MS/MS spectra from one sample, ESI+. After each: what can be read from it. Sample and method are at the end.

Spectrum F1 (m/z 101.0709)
ion at 59.0608, 999 (C2H7N2+ loss of C2H2O) | ion at 60.0448, 139 (C2H6NO+ loss of C2H3N) | ion at 61.0400, 839 | ion at 101.0709, 50 (C4H9N2O+ (precursor))
Best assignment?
Tentative composition C4H9N2O+. Confidence 0.80. RT 642 s.

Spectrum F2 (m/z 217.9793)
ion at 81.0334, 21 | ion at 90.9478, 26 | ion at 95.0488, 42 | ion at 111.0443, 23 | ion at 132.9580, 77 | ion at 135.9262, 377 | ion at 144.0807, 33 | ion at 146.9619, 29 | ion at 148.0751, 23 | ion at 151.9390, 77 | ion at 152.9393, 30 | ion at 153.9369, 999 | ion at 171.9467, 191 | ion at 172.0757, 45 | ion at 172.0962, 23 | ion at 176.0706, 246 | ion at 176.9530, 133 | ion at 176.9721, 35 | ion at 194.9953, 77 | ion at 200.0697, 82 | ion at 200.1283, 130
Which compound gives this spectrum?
Reads as inorganic or metal-containing ion. Confidence 0.80. RT 628 s.

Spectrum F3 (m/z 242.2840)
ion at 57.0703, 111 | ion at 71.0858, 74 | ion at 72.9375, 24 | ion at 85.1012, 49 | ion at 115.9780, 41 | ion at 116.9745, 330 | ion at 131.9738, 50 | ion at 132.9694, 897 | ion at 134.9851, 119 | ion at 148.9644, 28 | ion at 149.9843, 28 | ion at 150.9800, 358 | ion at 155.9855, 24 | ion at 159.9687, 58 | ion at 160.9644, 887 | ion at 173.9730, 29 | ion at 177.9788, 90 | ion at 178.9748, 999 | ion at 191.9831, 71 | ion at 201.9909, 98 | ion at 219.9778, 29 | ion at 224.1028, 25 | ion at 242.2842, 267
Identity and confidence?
Composition C16H36N+; not identified further. Much of the strong signal is not assigned to this ion. RT 629 s.

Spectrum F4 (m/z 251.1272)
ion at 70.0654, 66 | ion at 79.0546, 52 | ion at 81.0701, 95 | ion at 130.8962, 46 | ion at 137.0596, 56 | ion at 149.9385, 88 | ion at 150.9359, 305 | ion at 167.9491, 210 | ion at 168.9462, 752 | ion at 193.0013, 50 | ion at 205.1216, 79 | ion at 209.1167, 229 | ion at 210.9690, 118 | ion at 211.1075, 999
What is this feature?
Tentative composition C14H19O4+. The call may need more than this one scan. Much of the strong signal is not assigned to this ion. RT 625 s.

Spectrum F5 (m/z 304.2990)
ion at 57.0703, 30 (C4H9+) | ion at 71.0859, 12 (C5H11+) | ion at 80.0497, 240 (C5H6N+) | ion at 81.0528, 7 | ion at 85.1011, 9 | ion at 90.9765, 6 | ion at 151.9404, 7 | ion at 185.1291, 6 | ion at 225.8094, 6 | ion at 304.2992, 999 (C21H38N+ (precursor))
Best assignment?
Tentatively Cetylpyridinium, CCCCCCCCCCCCCCCC[n+]1ccccc1 or a related isomer (C21H38N, [M]+). Likely class: Pyridines and derivatives. Confidence 0.55. RT 633 s.
Candidates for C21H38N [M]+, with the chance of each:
  Cetylpyridinium, CCCCCCCCCCCCCCCC[n+]1ccccc1, p=0.55
  none of these, p=0.45

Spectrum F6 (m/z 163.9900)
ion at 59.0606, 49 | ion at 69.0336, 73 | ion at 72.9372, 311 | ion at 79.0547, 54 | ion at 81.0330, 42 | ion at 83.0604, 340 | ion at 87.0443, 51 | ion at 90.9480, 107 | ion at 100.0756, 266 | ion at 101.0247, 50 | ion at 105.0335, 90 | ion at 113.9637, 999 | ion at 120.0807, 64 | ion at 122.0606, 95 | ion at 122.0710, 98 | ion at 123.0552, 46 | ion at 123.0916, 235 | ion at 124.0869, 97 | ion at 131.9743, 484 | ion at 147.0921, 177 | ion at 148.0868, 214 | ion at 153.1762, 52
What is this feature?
Reads as inorganic or metal-containing ion. Confidence 0.80. RT 630 s.

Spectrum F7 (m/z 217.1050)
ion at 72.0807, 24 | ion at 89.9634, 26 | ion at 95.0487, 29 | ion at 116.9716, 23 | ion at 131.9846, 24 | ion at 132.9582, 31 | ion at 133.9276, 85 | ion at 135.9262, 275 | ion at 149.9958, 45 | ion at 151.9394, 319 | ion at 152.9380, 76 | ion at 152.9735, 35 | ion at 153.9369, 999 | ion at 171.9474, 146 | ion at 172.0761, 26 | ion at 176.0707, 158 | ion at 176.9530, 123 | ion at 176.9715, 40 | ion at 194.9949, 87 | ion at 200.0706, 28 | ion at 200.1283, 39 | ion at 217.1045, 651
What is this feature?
Reads as inorganic or metal-containing ion. Confidence 0.80. RT 627 s.

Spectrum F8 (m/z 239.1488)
ion at 62.8971, 44 | ion at 69.0704, 100 (C5H9+) | ion at 70.0655, 82 | ion at 83.0859, 46 (C6H11+) | ion at 89.0598, 999 (C4H9O2+) | ion at 97.1010, 55 (C7H13+) | ion at 112.0756, 48 | ion at 113.0599, 73 (C6H9O2+) | ion at 114.0663, 532 | ion at 133.0861, 411 (C6H13O3+) | ion at 174.9399, 80 | ion at 194.0924, 272 | ion at 194.1176, 55
Annotation?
[M+H]+ of C10H22O6; best candidate, uncertain: pentaethylene glycol, OCCOCCOCCOCCOCCO. Confidence 0.57. RT 637 s.
Candidates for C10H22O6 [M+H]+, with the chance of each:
  pentaethylene glycol, OCCOCCOCCOCCOCCO, p=0.57
  none of these, p=0.43

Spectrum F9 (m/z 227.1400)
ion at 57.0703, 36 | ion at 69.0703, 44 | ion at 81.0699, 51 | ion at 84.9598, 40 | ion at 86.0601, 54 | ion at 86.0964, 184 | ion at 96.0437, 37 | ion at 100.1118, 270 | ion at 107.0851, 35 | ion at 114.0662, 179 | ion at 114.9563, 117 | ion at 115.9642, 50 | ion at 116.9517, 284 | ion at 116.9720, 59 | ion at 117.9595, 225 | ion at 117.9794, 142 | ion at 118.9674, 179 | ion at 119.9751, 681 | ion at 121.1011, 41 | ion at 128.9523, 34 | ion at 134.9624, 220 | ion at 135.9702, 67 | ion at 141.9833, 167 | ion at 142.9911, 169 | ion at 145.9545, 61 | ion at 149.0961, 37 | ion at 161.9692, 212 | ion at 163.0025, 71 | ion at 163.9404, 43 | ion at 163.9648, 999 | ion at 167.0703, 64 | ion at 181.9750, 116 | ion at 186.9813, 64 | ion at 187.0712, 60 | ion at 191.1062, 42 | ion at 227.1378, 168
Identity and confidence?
Tentative composition C11H19N2O3+. The call may need more than this one scan. Much of the strong signal is not assigned to this ion. RT 633 s.

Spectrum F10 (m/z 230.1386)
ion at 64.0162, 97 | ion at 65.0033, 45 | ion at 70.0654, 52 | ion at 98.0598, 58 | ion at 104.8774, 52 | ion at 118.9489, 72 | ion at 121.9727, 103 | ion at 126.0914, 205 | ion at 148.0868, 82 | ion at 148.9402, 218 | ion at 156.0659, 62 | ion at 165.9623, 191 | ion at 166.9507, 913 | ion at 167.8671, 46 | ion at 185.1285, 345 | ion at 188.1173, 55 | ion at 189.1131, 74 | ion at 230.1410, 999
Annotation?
Tentative composition C12H16N5+. The call may need more than this one scan. Much of the strong signal is not assigned to this ion. RT 637 s.

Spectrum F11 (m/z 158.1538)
ion at 55.0548, 118 (C4H7+) | ion at 56.0499, 126 (C3H6N+) | ion at 57.0704, 68 (C4H9+) | ion at 58.0655, 112 (C3H8N+) | ion at 59.0608, 70 | ion at 68.0497, 29 (C4H6N+ loss of C5H14O) | ion at 70.0655, 123 (C4H8N+ loss of C5H12O) | ion at 72.0810, 148 (C4H10N+ loss of C5H10O) | ion at 83.0493, 287 (C5H7O+ loss of C4H13N) | ion at 86.0964, 180 (C5H12N+ loss of C4H8O) | ion at 93.1158, 27 | ion at 98.0600, 326 | ion at 98.0963, 44 (C6H12N+ loss of C3H8O) | ion at 100.0754, 31 (C5H10NO+ loss of C4H10) | ion at 102.0548, 49 | ion at 102.0913, 277 (C5H12NO+ loss of C4H8) | ion at 112.0756, 229 | ion at 112.1120, 508 (C7H14N+ loss of C2H6O) | ion at 114.0662, 217 | ion at 115.0694, 43 | ion at 116.0706, 122 | ion at 117.9594, 41 | ion at 118.0863, 32 | ion at 121.9659, 36 | ion at 130.1223, 40 (C7H16NO+ loss of C2H4) | ion at 130.9748, 44 | ion at 132.9695, 53 | ion at 135.9815, 50 | ion at 140.0706, 122 | ion at 148.9833, 28 | ion at 158.1539, 999 (C9H20NO+ (precursor))
Which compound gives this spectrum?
C9H20NO+; most likely C9H19NO as [M+H]+. No structure assigned. Confidence 0.90. RT 641 s.

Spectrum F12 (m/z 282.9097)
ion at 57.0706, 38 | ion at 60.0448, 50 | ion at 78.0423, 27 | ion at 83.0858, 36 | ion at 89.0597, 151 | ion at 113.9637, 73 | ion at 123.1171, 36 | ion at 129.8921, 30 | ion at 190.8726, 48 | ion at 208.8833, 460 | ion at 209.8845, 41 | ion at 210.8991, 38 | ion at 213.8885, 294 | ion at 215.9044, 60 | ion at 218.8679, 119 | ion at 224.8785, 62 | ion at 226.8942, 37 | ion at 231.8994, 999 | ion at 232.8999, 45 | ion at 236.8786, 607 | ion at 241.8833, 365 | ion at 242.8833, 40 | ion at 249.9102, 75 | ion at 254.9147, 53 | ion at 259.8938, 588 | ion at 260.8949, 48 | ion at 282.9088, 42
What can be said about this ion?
Reads as inorganic or metal-containing ion. Confidence 0.80. RT 639 s.

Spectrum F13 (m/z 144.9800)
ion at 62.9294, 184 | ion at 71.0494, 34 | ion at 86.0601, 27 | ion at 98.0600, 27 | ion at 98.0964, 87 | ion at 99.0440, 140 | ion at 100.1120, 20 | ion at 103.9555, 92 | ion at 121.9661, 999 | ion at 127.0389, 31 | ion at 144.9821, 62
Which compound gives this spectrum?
Unassigned. RT 633 s.

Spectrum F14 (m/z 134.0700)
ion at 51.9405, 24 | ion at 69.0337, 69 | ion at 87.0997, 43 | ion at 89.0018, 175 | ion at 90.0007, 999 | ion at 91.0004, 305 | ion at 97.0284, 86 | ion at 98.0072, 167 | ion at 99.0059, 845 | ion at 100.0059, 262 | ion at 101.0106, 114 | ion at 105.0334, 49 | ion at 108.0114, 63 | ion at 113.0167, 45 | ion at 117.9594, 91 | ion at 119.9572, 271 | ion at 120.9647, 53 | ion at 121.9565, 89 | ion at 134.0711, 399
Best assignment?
Small ions: 69.0337 C4H5O+. RT 631 s.

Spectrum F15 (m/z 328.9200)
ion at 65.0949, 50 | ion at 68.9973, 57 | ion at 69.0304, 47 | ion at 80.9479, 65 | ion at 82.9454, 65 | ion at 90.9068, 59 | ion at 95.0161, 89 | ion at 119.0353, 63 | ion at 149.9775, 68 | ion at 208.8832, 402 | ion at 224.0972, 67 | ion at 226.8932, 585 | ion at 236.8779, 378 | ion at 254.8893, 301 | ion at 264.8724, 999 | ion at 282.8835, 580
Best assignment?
Reads as inorganic or metal-containing ion. Confidence 0.80. RT 632 s.

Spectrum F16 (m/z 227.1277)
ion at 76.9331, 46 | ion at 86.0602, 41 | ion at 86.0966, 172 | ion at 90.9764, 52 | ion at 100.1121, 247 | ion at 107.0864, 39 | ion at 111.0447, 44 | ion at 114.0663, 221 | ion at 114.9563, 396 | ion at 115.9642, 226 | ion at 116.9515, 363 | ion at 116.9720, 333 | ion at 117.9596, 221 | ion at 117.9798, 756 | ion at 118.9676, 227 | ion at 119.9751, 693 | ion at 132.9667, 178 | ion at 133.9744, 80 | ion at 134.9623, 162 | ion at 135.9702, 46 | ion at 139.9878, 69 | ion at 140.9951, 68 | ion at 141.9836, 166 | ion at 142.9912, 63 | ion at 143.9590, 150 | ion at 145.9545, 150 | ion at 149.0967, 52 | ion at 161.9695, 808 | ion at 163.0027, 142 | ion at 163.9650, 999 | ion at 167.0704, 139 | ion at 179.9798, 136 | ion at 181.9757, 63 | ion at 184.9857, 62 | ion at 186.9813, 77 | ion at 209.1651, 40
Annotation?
Small ions: 149.0967 C10H13O+, 86.0966 C5H12N+. Possible markers: 86.0966 (leucine or isoleucine immonium). RT 633 s.

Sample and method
Mass spectrometer: Q Exactive
Run type: blank
Method: C18 RP-UHPLC positive mode, Q Exactive
Dataset: SEED Grants - - Urine
Tags: GNPS, Urine, SEED Grants, Metabolomics
Repository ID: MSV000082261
